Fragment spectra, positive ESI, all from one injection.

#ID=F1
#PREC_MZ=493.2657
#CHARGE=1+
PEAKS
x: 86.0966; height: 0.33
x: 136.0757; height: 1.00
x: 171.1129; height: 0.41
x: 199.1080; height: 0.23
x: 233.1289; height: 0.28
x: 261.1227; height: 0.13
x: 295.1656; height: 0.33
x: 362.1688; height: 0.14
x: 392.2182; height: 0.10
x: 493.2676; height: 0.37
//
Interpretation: By mass alone: 171.1129 C8H15N2O2+, 136.0757 C8H10NO+, 86.0966 C5H12N+. Ranked ion formulas (unconfirmed): C24H37N4O7+, score 0.09. It comes off at 3.8 min.

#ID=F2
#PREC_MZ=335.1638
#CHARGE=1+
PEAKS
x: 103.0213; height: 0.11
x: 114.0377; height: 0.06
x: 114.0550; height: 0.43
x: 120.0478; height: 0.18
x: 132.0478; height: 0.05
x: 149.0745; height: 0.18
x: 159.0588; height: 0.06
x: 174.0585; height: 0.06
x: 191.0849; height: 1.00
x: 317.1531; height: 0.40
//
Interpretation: Ion formula probably C14H27N2O5S+. This ion alone may not settle the call. (p = 0.69). It comes off at 3.9 min.
Peak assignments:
317.1531 C14H25N2O4S+ (loss of H2O)
191.0849 C7H15N2O2S+
174.0585 C7H12NO2S+
159.0588 C6H11N2OS+
149.0745 C5H13N2OS+
132.0478 C5H10NOS+
120.0478 C4H10NOS+
114.0550 C5H8NO2+
114.0377 C5H8NS+
103.0213 C4H7OS+

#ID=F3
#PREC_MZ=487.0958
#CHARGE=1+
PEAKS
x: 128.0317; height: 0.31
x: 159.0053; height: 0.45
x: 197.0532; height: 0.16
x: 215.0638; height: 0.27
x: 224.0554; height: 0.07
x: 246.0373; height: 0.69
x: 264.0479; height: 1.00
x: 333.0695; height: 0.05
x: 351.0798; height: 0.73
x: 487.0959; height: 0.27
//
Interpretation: [M+Na]+ of C20H20N2O11, probably 2,3-dihydroxy-N-benzoylserine dimer, O=C(NC(COC(=O)C(CO)NC(=O)c1cccc(O)c1O)C(=O)O)c1cccc(O)c1O. (p = 0.74). It comes off at 4.1 min.
Peak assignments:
487.0959 precursor
351.0798 C13H16N2NaO8+
333.0695 C13H14N2NaO7+
264.0479 C10H11NNaO6+
246.0373 C10H9NNaO5+
224.0554 C10H10NO5+
215.0638 C6H12N2NaO5+
197.0532 C6H10N2NaO4+
159.0053 C7H4NaO3+
128.0317 C3H7NNaO3+
Candidates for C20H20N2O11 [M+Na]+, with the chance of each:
2,3-dihydroxy-N-benzoylserine dimer, O=C(NC(COC(=O)C(CO)NC(=O)c1cccc(O)c1O)C(=O)O)c1cccc(O)c1O (0.74)
other (0.26)

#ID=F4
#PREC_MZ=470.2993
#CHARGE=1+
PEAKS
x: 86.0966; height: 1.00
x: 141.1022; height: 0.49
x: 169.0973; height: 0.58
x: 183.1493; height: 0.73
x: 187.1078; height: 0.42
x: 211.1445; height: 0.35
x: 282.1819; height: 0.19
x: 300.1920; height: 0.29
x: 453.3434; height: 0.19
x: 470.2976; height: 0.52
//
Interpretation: Ion formula probably C22H40N5O6+. (p = 0.51). It comes off at 3.9 min.
Peak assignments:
470.2976 precursor
300.1920 C14H26N3O4+
282.1819 C14H24N3O3+
211.1445 C11H19N2O2+
187.1078 C8H15N2O3+
183.1493 C10H19N2O+
169.0973 C8H13N2O2+
141.1022 C7H13N2O+
86.0966 C5H12N+

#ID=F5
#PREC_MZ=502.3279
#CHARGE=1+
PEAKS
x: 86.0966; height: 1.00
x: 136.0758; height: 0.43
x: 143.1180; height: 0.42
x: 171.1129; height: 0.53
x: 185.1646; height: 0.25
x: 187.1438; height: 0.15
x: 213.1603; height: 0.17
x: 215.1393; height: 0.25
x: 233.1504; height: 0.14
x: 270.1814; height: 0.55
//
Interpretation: By mass alone: 171.1129 C8H15N2O2+, 143.1180 C7H15N2O+, 136.0758 C8H10NO+, 86.0966 C5H12N+. Ranked ion formulas (unconfirmed): C28H44N3O5+, score 0.24. It comes off at 3.8 min.

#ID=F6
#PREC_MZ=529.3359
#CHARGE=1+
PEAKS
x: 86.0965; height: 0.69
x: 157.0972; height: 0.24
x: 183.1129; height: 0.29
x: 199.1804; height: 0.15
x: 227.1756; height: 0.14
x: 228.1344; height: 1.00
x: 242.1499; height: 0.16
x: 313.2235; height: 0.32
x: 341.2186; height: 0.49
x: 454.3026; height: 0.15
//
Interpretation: Mass differences fit C2H5NO2 to 454.3026. By mass alone: 157.0972 C7H13N2O2+, 86.0965 C5H12N+. It comes off at 3.8 min.

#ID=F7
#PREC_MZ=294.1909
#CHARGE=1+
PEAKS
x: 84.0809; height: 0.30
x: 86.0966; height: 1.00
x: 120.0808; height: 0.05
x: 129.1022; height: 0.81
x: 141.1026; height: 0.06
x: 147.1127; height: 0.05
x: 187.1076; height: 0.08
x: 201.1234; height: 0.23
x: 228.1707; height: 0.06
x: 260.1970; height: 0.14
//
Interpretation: By mass alone: 147.1127 C6H15N2O2+, 141.1026 C7H13N2O+, 129.1022 C6H13N2O+, 86.0966 C5H12N+, 84.0809 C5H10N+. It comes off at 3.9 min.

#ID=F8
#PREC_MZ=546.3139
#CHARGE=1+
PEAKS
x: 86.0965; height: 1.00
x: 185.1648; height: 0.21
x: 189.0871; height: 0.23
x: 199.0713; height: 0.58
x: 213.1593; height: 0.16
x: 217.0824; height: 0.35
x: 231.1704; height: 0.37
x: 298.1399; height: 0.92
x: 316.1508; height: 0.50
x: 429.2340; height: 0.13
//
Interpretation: Ion formula probably C24H44N5O9+. This ion alone may not settle the call. (p = 0.78). It comes off at 3.8 min.
Peak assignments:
429.2340 C19H33N4O7+
316.1508 C13H22N3O6+
298.1399 C13H20N3O5+
231.1704 C11H23N2O3+
217.0824 C8H13N2O5+
213.1593 C11H21N2O2+
199.0713 C8H11N2O4+
189.0871 C7H13N2O4+
185.1648 C10H21N2O+
86.0965 C5H12N+

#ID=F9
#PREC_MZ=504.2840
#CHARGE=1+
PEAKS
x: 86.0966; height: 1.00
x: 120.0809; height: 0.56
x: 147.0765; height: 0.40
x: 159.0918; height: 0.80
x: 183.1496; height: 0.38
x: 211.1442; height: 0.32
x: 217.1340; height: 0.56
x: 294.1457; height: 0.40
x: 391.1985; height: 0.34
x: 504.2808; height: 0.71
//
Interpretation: Likely formula C25H37N5O6 ([M+H]+, ion C25H38N5O6+). (p = 0.76). It comes off at 3.9 min.
Peak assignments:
504.2808 precursor
391.1985 C19H27N4O5+
294.1457 C14H20N3O4+
217.1340 C13H17N2O+
211.1442 C11H19N2O2+
183.1496 C10H19N2O+
159.0918 C10H11N2+
147.0765 C5H11N2O3+
120.0809 C8H10N+
86.0966 C5H12N+

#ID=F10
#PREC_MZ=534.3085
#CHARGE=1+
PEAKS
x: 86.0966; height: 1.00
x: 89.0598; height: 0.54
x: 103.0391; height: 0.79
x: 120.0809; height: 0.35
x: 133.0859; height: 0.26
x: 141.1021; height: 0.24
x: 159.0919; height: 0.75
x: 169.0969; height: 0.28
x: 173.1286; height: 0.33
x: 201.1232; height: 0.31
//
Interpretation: By mass alone: 173.1286 C8H17N2O2+, 159.0919 C10H11N2+, 133.0859 C6H13O3+, 120.0809 C8H10N+, 103.0391 C4H7O3+, 89.0598 C4H9O2+, 86.0966 C5H12N+. It comes off at 4.0 min.

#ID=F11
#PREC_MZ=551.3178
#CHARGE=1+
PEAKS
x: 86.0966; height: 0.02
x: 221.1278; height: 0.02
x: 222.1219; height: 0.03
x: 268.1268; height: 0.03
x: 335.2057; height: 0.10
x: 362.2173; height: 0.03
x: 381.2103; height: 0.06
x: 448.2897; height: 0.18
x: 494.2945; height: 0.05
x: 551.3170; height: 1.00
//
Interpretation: By mass alone: 86.0966 C5H12N+. It comes off at 3.8 min.

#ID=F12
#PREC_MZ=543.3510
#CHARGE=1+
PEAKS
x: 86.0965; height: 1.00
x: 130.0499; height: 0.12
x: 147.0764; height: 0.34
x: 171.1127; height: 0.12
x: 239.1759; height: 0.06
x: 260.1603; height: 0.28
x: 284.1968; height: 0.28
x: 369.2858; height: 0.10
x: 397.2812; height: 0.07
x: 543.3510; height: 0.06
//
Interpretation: Likely formula C25H46N6O7 ([M+H]+, ion C25H47N6O7+). (p = 0.84). It comes off at 4.0 min.
Peak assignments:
543.3510 precursor
397.2812 C20H37N4O4+
369.2858 C19H37N4O3+
284.1968 C14H26N3O3+
260.1603 C11H22N3O4+
239.1759 C13H23N2O2+
171.1127 C8H15N2O2+
147.0764 C5H11N2O3+
130.0499 C5H8NO3+
86.0965 C5H12N+

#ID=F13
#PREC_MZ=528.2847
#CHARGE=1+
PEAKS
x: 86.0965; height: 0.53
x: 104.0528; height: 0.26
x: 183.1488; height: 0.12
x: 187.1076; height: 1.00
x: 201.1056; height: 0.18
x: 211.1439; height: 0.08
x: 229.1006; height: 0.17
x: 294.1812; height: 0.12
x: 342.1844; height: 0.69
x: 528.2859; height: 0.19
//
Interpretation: By mass alone: 86.0965 C5H12N+. It comes off at 3.7 min.

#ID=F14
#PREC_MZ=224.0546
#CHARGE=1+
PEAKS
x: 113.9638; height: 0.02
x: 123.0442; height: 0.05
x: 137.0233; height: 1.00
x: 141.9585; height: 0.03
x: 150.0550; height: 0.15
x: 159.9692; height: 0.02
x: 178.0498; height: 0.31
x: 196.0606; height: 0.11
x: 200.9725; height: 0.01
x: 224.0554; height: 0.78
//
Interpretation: Ion formula probably C10H10NO5+. (p = 0.64). It comes off at 4.1 min.
Peak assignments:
224.0554 precursor
196.0606 C9H10NO4+ (loss of CO)
178.0498 C9H8NO3+ (loss of CH2O2)
150.0550 C8H8NO2+ (loss of C2H2O3)
137.0233 C7H5O3+ (loss of C3H5NO2)
123.0442 C7H7O2+
Candidates, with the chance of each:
N-(2,3-Dihydroxybenzoyl)-serine, O=C(NC(CO)C(=O)O)c1cccc(O)c1O as [M+H-H2O]+ (0.08)
O=C(O)C1COC(c2cccc(O)c2O)=N1 as [M+H]+ (in silico) (0.05)
other (0.87)

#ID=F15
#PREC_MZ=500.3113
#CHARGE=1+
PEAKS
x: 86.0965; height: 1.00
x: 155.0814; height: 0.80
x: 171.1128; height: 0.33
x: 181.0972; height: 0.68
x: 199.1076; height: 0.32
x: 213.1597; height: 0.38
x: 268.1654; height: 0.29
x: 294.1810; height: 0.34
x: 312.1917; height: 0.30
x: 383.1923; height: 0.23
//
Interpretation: By mass alone: 171.1128 C8H15N2O2+, 86.0965 C5H12N+. Ranked ion formulas (unconfirmed): C28H42N3O5+, score 0.09. It comes off at 3.7 min.

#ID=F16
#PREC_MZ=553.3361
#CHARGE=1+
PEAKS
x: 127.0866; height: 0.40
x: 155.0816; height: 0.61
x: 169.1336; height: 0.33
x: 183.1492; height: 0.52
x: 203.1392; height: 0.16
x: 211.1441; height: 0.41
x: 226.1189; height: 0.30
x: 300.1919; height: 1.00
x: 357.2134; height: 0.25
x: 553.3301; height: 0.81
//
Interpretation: By mass alone: 169.1336 C9H17N2O+, 155.0816 C7H11N2O2+, 127.0866 C6H11N2O+. It comes off at 3.8 min.

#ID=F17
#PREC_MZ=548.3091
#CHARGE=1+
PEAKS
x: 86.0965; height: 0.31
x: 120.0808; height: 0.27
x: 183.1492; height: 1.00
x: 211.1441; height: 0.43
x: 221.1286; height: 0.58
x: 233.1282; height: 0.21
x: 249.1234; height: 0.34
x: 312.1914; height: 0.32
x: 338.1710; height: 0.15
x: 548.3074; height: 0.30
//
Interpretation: By mass alone: 120.0808 C8H10N+, 86.0965 C5H12N+. It comes off at 4.1 min.

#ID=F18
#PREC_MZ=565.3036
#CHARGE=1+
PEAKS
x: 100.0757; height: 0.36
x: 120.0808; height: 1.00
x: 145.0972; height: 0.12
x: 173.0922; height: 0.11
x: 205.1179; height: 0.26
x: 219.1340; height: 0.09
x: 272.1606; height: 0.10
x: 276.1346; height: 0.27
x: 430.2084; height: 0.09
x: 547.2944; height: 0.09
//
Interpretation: By mass alone: 173.0922 C7H13N2O3+, 145.0972 C6H13N2O2+, 120.0808 C8H10N+, 100.0757 C5H10NO+. Ranked ion formulas (unconfirmed): C29H46N2O7P+, score 0.09. It comes off at 3.8 min.

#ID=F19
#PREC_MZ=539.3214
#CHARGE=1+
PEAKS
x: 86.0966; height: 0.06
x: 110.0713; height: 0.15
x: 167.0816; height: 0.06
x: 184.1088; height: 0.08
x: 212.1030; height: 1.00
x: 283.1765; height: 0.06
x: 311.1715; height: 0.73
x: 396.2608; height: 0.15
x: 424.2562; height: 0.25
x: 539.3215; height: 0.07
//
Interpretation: By mass alone: 167.0816 C8H11N2O2+, 110.0713 C5H8N3+, 86.0966 C5H12N+. It comes off at 3.8 min.

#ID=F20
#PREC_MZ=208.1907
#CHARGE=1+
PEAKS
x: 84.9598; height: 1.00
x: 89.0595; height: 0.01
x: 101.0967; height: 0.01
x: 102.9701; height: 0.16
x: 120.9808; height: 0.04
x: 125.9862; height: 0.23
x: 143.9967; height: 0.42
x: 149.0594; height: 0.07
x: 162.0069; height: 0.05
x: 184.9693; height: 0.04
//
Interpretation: Ion formula probably C10H26NO3+. The call may need more than this one scan. Some main peaks are unassigned, so the spectrum may be mixed. It comes off at 4.0 min.

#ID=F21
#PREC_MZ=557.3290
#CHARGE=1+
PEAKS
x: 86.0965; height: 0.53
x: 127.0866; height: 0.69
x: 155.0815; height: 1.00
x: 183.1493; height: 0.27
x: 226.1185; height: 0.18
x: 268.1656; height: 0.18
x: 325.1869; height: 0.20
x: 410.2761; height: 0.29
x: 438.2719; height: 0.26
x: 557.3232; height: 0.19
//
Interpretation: By mass alone: 155.0815 C7H11N2O2+, 127.0866 C6H11N2O+, 86.0965 C5H12N+. Ranked ion formulas (unconfirmed): C25H45N6O8+, score 0.40. It comes off at 3.7 min.

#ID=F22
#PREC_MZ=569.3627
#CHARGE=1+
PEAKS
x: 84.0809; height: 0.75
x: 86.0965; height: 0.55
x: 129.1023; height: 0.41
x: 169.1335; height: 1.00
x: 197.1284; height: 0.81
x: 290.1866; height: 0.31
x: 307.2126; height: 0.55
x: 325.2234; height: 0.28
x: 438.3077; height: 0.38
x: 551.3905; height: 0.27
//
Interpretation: Likely formula C27H48N6O7 ([M+H]+, ion C27H49N6O7+). This scan alone may not settle the call. (p = 0.91). It comes off at 3.7 min.
Peak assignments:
438.3077 C22H40N5O4+
290.1866 C16H24N3O2+
197.1284 C10H17N2O2+
169.1335 C9H17N2O+
129.1023 C6H13N2O+
86.0965 C5H12N+
84.0809 C5H10N+

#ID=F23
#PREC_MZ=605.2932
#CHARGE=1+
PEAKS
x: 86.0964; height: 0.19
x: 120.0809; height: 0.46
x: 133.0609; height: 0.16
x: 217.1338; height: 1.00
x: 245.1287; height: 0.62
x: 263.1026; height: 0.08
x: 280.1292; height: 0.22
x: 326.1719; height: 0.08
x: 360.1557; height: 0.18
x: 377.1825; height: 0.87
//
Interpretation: By mass alone: 120.0809 C8H10N+, 86.0964 C5H12N+. It comes off at 3.9 min.

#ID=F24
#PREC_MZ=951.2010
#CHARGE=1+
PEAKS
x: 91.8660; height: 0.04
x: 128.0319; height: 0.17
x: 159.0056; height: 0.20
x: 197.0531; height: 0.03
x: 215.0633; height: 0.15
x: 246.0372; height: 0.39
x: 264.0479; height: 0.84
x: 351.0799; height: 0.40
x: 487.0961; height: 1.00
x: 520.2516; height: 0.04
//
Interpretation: [2M+Na]+ of C20H20N2O11; best candidate, uncertain: 2,3-dihydroxy-N-benzoylserine dimer, O=C(NC(COC(=O)C(CO)NC(=O)c1cccc(O)c1O)C(=O)O)c1cccc(O)c1O. This ion alone may not settle the call. (p = 0.52). It comes off at 4.1 min.
Peak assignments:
264.0479 C10H11NNaO6+
246.0372 C10H9NNaO5+
159.0056 C7H4NaO3+
128.0319 C3H7NNaO3+

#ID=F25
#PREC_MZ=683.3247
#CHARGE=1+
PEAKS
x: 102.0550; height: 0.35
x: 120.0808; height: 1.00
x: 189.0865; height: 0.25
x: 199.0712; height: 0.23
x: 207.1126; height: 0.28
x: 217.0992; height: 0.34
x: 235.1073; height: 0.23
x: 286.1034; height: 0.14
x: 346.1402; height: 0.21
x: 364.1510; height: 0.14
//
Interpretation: By mass alone: 120.0808 C8H10N+, 102.0550 C4H8NO2+. It comes off at 3.7 min.

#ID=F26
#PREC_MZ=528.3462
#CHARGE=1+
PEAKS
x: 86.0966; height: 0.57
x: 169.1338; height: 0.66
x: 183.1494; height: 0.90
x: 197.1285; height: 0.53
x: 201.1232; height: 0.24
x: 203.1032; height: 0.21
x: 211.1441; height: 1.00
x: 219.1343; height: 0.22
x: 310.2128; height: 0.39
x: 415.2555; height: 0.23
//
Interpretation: By mass alone: 169.1338 C9H17N2O+, 86.0966 C5H12N+. It comes off at 3.9 min.

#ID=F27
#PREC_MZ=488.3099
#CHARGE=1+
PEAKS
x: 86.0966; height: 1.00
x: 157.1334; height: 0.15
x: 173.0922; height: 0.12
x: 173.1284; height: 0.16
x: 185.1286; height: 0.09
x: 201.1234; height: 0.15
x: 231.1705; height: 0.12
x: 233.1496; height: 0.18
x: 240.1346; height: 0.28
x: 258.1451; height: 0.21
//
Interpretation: By mass alone: 173.0922 C7H13N2O3+, 86.0966 C5H12N+. Ranked ion formulas (unconfirmed): C27H42N3O5+, score 0.14. It comes off at 3.9 min.

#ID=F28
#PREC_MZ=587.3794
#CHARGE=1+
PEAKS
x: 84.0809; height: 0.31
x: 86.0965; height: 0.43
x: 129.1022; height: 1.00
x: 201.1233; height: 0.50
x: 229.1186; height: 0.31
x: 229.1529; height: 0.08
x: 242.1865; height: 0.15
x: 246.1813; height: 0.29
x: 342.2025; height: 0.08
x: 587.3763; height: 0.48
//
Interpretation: By mass alone: 86.0965 C5H12N+, 84.0809 C5H10N+. It comes off at 4.1 min.

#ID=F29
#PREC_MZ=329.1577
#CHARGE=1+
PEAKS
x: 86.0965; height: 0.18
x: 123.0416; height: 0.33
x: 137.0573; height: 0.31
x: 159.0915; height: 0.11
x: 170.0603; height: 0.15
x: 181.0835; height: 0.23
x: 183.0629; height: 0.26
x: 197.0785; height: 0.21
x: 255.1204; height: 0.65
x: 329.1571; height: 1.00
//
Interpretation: By mass alone: 159.0915 C10H11N2+, 86.0965 C5H12N+. It comes off at 4.1 min.

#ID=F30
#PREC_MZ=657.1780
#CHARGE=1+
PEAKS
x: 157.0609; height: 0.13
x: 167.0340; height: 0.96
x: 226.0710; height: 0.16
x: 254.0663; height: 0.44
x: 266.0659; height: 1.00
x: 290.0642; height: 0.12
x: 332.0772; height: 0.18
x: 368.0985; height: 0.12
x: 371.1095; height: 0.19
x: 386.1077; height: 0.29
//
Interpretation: By mass alone: 157.0609 C6H9N2O3+. Ranked ion formulas (unconfirmed): C27H33N2O17+, score 0.34. It comes off at 3.8 min.

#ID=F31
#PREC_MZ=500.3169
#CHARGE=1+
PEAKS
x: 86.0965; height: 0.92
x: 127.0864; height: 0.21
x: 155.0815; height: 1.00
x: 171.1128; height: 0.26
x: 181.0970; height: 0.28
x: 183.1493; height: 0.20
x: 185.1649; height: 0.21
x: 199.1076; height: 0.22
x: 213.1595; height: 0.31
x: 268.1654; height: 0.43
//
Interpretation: By mass alone: 155.0815 C7H11N2O2+, 86.0965 C5H12N+. Ranked ion formulas (unconfirmed): C25H46N3O5S+, score 0.11. It comes off at 3.7 min.

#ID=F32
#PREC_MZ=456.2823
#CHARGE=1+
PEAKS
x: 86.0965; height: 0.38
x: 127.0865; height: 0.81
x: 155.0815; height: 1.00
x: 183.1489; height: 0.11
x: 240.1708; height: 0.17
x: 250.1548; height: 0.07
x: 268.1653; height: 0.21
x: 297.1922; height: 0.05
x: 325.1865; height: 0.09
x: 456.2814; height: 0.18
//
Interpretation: Tentatively CCC(C)C(NC(=O)CNC(=O)C(CC(C)C)NC(=O)C1CCCN1C(=O)CN)C(=O)O or a related isomer (C21H37N5O6, [M+H]+). Likely class: Polypeptides. (p = 0.52). It comes off at 4.0 min.
Peak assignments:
456.2814 precursor
325.1865 C15H25N4O4+
297.1922 C14H25N4O3+
268.1653 C13H22N3O3+
250.1548 C13H20N3O2+
240.1708 C12H22N3O2+
183.1489 C10H19N2O+
155.0815 C7H11N2O2+
127.0865 C6H11N2O+
86.0965 C5H12N+
Candidates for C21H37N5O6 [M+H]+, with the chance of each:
CCC(C)C(NC(=O)CNC(=O)C(CC(C)C)NC(=O)C1CCCN1C(=O)CN)C(=O)O (0.24)
CC(C)CC(NC(=O)CNC(=O)C(CC(C)C)NC(=O)C1CCCN1C(=O)CN)C(=O)O (0.16)
other (0.60)

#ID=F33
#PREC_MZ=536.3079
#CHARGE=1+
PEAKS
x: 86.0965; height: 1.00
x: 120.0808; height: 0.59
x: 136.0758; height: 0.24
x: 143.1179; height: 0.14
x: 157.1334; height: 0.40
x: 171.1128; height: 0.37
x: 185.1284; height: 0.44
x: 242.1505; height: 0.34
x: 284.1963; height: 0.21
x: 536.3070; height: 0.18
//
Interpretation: Likely formula C26H41N5O7 ([M+H]+, ion C26H42N5O7+). (p = 0.78). It comes off at 4.0 min.
Peak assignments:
536.3070 precursor
284.1963 C14H26N3O3+
242.1505 C11H20N3O3+
185.1284 C9H17N2O2+
171.1128 C8H15N2O2+
157.1334 C8H17N2O+
143.1179 C7H15N2O+
136.0758 C8H10NO+
120.0808 C8H10N+
86.0965 C5H12N+

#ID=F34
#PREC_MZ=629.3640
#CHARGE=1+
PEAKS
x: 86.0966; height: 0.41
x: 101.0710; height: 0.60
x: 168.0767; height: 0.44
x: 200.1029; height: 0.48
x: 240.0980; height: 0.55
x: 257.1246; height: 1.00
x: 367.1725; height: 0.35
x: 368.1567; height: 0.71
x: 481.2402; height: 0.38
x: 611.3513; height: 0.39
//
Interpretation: Mass differences fit H2O to 611.3513. By mass alone: 168.0767 C7H10N3O2+, 101.0710 C4H9N2O+, 86.0966 C5H12N+. Ranked ion formulas (unconfirmed): C30H50N6NaO7+, score 0.10. It comes off at 3.8 min.

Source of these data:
Organism: Escherichia coli
Instrument: Q Exactive
Preparation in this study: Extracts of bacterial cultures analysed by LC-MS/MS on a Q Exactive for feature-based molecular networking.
Strain: Nissle
Data set: LC-MS viewer Example Data E. coli Nissel
